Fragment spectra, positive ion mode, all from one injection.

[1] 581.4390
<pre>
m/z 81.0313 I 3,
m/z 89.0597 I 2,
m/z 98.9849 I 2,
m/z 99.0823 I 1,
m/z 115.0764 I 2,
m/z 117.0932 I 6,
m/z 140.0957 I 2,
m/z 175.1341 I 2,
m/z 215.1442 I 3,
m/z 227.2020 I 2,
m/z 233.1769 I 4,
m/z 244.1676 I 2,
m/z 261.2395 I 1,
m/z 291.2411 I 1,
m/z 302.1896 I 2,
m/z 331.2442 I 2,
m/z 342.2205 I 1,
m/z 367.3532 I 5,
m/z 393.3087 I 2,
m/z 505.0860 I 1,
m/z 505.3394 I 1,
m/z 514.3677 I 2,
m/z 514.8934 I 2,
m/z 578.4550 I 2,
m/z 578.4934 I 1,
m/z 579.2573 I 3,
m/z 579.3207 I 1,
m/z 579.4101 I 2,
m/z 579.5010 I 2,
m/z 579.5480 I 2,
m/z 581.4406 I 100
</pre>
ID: Ion formula probably C32H62NaO7+. A better scan would help confirm this. Retention time: 552 s.

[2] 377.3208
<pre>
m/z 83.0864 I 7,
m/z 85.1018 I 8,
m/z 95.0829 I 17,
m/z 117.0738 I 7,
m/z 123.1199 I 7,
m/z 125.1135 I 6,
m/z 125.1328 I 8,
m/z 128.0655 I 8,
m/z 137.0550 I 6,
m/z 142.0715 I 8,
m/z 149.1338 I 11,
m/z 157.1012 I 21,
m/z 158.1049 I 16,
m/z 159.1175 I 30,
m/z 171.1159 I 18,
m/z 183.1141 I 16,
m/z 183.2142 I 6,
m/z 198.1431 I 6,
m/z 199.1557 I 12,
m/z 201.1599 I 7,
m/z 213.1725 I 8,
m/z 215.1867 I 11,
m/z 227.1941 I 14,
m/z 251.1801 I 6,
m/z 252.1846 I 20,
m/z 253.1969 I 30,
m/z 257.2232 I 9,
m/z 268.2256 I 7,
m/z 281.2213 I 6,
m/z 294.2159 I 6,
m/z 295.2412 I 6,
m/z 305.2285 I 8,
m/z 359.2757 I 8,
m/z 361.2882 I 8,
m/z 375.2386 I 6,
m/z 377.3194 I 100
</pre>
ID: Ion formula probably C28H41+. A better scan would help confirm this. Retention time: 553 s.

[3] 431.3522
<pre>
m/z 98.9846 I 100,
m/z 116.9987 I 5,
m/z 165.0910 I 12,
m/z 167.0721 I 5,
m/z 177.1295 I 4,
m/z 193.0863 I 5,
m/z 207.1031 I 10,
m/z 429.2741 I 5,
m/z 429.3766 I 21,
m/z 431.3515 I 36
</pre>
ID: Ion formula C28H47O3+; adduct and structure open. A better scan would help confirm this. Some main peaks are unassigned, so the spectrum may be mixed. Retention time: 554 s.

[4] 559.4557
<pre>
m/z 124.0890 I 9,
m/z 199.1721 I 20,
m/z 227.2002 I 100 C14H27O2+,
m/z 228.2018 I 11,
m/z 255.2306 I 5 C16H31O2+
</pre>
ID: [M+H]+ of C32H62O7; a weak lead is CCCCCCCCCCCC(=O)OCCOCCOCCOCCOC(=O)CCCCCCCCCCC or something close to it. Confidence 0.64. Retention time: 554 s.
Structure candidates for C32H62O7 [M+H]+, most likely first: CCCCCCCCCCCC(=O)OCCOCCOCCOCCOC(=O)CCCCCCCCCCC 64%; something else 36%

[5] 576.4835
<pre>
m/z 81.0312 I 4,
m/z 175.1331 I 13 C9H19O3+,
m/z 199.1652 I 5,
m/z 227.2010 I 100 C14H27O2+,
m/z 228.2058 I 16,
m/z 255.2257 I 9,
m/z 284.2787 I 6,
m/z 296.2583 I 4 C18H34NO2+,
m/z 557.4561 I 4,
m/z 559.4568 I 6 C32H63O7+,
m/z 573.3643 I 8,
m/z 573.4807 I 6,
m/z 576.4825 I 16 C32H66NO7+ (precursor)
</pre>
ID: Ion formula probably C32H66NO7+. Confidence 0.59. Retention time: 555 s.

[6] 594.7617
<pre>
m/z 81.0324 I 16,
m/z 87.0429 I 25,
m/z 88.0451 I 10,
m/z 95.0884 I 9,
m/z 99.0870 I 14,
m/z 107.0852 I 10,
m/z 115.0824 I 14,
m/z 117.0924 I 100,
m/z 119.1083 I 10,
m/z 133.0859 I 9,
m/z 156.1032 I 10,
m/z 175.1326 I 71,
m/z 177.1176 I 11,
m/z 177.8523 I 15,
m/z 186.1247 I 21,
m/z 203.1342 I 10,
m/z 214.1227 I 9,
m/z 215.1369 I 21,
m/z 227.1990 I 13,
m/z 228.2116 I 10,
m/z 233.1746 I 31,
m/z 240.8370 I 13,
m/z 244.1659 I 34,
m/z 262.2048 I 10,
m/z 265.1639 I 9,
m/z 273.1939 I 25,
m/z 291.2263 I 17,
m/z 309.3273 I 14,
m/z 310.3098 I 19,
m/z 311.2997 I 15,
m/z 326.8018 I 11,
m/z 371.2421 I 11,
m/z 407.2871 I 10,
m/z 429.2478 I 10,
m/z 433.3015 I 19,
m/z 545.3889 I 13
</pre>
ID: Low-mass fragments fit 107.0852 C8H11+, 87.0429 C4H7O2+. No confident formula. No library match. Retention time: 557 s.

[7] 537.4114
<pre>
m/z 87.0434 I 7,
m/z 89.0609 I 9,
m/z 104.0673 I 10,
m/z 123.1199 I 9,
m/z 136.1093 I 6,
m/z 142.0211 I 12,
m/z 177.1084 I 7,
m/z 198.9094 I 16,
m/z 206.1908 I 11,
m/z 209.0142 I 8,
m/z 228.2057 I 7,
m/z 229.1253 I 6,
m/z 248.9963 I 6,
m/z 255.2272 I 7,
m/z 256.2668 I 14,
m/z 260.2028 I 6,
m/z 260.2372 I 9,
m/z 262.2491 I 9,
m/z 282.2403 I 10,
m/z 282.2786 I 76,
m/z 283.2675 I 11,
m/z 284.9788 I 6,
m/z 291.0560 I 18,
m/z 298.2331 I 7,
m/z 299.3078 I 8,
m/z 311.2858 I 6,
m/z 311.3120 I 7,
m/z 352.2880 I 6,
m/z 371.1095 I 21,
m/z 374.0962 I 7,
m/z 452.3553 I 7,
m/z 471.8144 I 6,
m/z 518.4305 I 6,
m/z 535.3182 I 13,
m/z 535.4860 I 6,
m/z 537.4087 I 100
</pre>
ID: Ion formula probably C30H58NaO6+. This ion alone may not settle the call. Some main peaks are unassigned, so the spectrum may be mixed. Retention time: 557 s.

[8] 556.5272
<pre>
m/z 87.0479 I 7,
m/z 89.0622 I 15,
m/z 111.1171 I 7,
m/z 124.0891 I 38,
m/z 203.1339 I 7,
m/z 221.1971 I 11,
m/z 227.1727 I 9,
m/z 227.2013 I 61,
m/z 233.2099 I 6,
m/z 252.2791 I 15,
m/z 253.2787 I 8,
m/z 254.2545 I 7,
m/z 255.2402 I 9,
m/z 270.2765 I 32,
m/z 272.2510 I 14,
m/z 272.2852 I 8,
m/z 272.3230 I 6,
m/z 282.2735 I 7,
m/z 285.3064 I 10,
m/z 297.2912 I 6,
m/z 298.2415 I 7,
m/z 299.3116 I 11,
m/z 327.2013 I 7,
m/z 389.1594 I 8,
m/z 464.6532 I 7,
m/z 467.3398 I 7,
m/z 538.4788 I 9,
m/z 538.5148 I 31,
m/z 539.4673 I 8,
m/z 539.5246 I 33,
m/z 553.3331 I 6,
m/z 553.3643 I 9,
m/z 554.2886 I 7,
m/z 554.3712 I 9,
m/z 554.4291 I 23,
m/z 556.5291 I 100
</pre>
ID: Ion formula probably C34H70NO4+. A better scan would help confirm this. Retention time: 558 s.

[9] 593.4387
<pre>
m/z 81.0335 I 17 C5H5O+,
m/z 95.0853 I 10 C7H11+,
m/z 101.0988 I 11,
m/z 115.0759 I 9 C6H11O2+,
m/z 117.0908 I 100 C6H13O2+,
m/z 139.0778 I 11,
m/z 157.1080 I 12,
m/z 175.1323 I 79 C9H19O3+,
m/z 186.1268 I 9 C13H16N+,
m/z 198.9090 I 10,
m/z 199.0943 I 9,
m/z 204.1607 I 9,
m/z 211.1685 I 10 C13H23O2+,
m/z 215.1507 I 23,
m/z 216.1819 I 9,
m/z 221.1603 I 14,
m/z 233.1716 I 26,
m/z 240.8412 I 9,
m/z 244.1634 I 13,
m/z 259.8557 I 10,
m/z 309.3325 I 10,
m/z 310.3109 I 57 C20H40NO+,
m/z 311.3180 I 14,
m/z 327.3359 I 10 C20H43N2O+,
m/z 335.1911 I 10,
m/z 349.2615 I 17,
m/z 352.2577 I 11,
m/z 360.7577 I 10,
m/z 407.3140 I 13,
m/z 430.2886 I 9,
m/z 523.3839 I 9 C27H55O9+,
m/z 534.5698 I 10,
m/z 590.3988 I 12,
m/z 590.7234 I 10,
m/z 591.3881 I 13,
m/z 591.4565 I 19
</pre>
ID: A weak lead: HexCer 24:1;O3, C30H57NO9, [M+NH4]+. A better scan would help confirm this. Confidence 0.67. Retention time: 558 s.

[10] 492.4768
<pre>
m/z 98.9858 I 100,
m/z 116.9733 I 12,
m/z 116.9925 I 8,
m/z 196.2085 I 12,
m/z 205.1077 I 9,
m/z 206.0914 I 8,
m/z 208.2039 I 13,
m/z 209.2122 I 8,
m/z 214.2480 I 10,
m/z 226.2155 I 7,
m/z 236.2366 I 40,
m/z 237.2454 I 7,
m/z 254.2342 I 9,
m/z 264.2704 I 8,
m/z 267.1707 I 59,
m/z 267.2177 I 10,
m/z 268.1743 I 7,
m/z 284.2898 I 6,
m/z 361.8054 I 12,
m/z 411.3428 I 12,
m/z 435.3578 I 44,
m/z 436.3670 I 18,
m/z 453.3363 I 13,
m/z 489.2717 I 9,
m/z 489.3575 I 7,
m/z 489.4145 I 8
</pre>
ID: Ion formula C32H62NO2+; adduct and structure open. A better scan would help confirm this. Some main peaks are unassigned, so the spectrum may be mixed. Retention time: 560 s.

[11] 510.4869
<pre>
m/z 81.0717 I 4,
m/z 98.9849 I 10,
m/z 184.8010 I 5,
m/z 194.1987 I 5,
m/z 196.2059 I 12 C13H26N+,
m/z 204.1326 I 4,
m/z 208.2077 I 60,
m/z 209.2103 I 18,
m/z 224.2177 I 4,
m/z 226.2242 I 11,
m/z 227.1982 I 5,
m/z 236.2374 I 70 C16H30N+,
m/z 250.2538 I 6 C17H32N+,
m/z 254.2497 I 5,
m/z 256.2344 I 8,
m/z 256.2682 I 4,
m/z 260.2237 I 5,
m/z 264.2706 I 12,
m/z 265.2713 I 7,
m/z 282.2795 I 7 C18H36NO+,
m/z 284.2909 I 6,
m/z 285.3057 I 5,
m/z 465.3846 I 4,
m/z 474.1973 I 5,
m/z 474.4657 I 15 C32H60NO+,
m/z 492.1600 I 5,
m/z 492.4772 I 100 C32H62NO2+,
m/z 493.4809 I 27,
m/z 508.3272 I 8,
m/z 508.4409 I 5,
m/z 508.5844 I 12
</pre>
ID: Ion C32H64NO3+, likely [M+H]+ of C32H63NO3; structure open. A better scan would help confirm this. Confidence 0.92. Retention time: 560 s.

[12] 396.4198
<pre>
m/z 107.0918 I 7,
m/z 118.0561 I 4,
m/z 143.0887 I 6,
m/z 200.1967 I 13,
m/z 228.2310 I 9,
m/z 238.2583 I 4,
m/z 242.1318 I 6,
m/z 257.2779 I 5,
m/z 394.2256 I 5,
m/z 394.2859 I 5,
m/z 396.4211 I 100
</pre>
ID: Ion formula C26H54NO+; adduct and structure open. A better scan would help confirm this. Retention time: 562 s.

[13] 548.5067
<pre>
m/z 81.0720 I 8,
m/z 95.0878 I 15,
m/z 101.0607 I 10,
m/z 105.0672 I 10,
m/z 109.1023 I 13,
m/z 112.0729 I 6,
m/z 117.0729 I 7,
m/z 123.1137 I 12,
m/z 129.0578 I 7,
m/z 144.0971 I 6,
m/z 147.1168 I 11 C11H15+,
m/z 151.1497 I 9,
m/z 160.1237 I 8,
m/z 179.1797 I 7 C13H23+,
m/z 190.8949 I 7,
m/z 214.1880 I 9,
m/z 217.2597 I 6,
m/z 256.2636 I 11 C16H34NO+,
m/z 258.2257 I 6,
m/z 260.2393 I 12,
m/z 274.2531 I 22 C19H32N+,
m/z 276.2465 I 14,
m/z 292.2659 I 13,
m/z 296.2967 I 10,
m/z 298.2891 I 10,
m/z 298.3415 I 8,
m/z 312.2981 I 7,
m/z 324.2918 I 15,
m/z 352.3226 I 6,
m/z 431.4269 I 7,
m/z 512.4878 I 8,
m/z 530.4941 I 100 C35H64NO2+,
m/z 531.4857 I 14,
m/z 532.4979 I 8,
m/z 532.5721 I 11,
m/z 546.5156 I 9
</pre>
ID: A weak lead: Cer 35:3;O2, C35H65NO3, [M+H]+. A better scan would help confirm this. Confidence 0.67. Retention time: 565 s.

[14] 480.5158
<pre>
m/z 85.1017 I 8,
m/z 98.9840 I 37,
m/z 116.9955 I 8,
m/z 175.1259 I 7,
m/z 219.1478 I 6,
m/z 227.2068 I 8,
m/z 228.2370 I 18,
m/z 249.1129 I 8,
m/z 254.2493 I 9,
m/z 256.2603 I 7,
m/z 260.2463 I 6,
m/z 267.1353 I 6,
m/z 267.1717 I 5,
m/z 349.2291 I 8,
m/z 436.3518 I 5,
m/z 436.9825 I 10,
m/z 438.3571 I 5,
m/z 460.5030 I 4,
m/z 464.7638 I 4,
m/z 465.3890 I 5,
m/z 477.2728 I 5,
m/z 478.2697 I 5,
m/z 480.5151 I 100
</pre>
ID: Ion formula probably C32H66NO+. A better scan would help confirm this. Retention time: 569 s.

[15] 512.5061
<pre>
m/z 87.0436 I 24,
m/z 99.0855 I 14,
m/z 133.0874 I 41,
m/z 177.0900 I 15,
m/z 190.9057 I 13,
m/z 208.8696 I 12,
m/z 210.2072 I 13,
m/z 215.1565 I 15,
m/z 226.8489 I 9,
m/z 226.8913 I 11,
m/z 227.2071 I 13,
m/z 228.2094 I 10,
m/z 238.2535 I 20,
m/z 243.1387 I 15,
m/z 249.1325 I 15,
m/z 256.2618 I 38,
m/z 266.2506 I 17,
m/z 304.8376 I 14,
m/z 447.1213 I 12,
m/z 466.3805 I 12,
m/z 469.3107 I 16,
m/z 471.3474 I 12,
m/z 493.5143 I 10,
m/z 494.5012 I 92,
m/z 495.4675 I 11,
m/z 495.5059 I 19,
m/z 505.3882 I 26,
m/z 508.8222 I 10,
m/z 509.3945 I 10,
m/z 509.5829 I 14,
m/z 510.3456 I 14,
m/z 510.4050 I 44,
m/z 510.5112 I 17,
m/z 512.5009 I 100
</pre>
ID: Ion formula C32H66NO3+; adduct and structure open. A better scan would help confirm this. Retention time: 571 s.

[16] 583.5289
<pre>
m/z 111.0788 I 5,
m/z 121.1032 I 5,
m/z 125.0956 I 5 C8H13O+,
m/z 135.1171 I 8 C10H15+,
m/z 155.1868 I 6,
m/z 185.1591 I 7,
m/z 195.1863 I 6,
m/z 199.1659 I 9,
m/z 247.2425 I 17 C18H31+,
m/z 255.2366 I 7,
m/z 263.2338 I 7,
m/z 265.2540 I 58,
m/z 266.2475 I 6,
m/z 281.2478 I 7 C18H33O2+,
m/z 281.2839 I 4 C19H37O+,
m/z 283.2634 I 100 C18H35O2+,
m/z 284.2700 I 25,
m/z 299.2651 I 6,
m/z 339.3316 I 5,
m/z 344.2052 I 7,
m/z 423.3390 I 4,
m/z 529.5035 I 11,
m/z 537.4391 I 4,
m/z 547.4719 I 5,
m/z 547.5123 I 5,
m/z 580.2734 I 5,
m/z 581.2794 I 7,
m/z 581.3695 I 4,
m/z 581.5012 I 4
</pre>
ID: Ion C36H71O5+, likely [M+H]+ of C36H70O5; structure open. A better scan would help confirm this. Confidence 0.86. Retention time: 575 s.
Structure candidates for C36H70O5 [M+H]+, most likely first: 12-(12-hydroxyoctadecanoyloxy)octadecanoic acid, CCCCCCC(O)CCCCCCCCCCC(=O)OC(CCCCCC)CCCCCCCCCCC(=O)O 19%; 12-(7-hydroxyoctadecanoyloxy)octadecanoic acid, CCCCCCCCCCCC(O)CCCCCC(=O)OC(CCCCCC)CCCCCCCCCCC(=O)O 6%; something else 75%

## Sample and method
Sample origin: Homo sapiens
Mass spectrometer: maXis
Study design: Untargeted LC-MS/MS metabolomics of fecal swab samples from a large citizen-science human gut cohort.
Material: feces
Clinical group: unhealthy (not otherwise specified)
Extract: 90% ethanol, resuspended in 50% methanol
Title: AmericanGut3K dataset
Keywords: Fecal
Accession: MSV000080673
